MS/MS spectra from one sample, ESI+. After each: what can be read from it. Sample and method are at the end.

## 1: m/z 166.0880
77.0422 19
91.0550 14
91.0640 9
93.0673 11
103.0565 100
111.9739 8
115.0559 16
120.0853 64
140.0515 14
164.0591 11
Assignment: Best ion formula, uncertain: C9H12NO2+. A better scan would help confirm this. Some main peaks are unassigned, so the spectrum may be mixed. tR 128 s.

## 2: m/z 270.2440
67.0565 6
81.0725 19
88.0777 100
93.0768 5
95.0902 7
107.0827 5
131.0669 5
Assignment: Composition C16H32NO2+; not identified further. Some main peaks are unassigned, so the spectrum may be mixed. tR 386 s.

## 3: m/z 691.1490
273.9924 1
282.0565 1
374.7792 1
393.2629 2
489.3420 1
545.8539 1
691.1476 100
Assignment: Best ion formula, uncertain: C29H32NaO18+. A better scan would help confirm this. tR 901 s.

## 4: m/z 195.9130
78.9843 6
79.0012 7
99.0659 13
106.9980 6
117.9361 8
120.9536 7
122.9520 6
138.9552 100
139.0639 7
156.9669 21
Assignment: Reads as inorganic or metal-containing ion. A better scan would help confirm this. Estimated probability 0.78. tR 251 s.
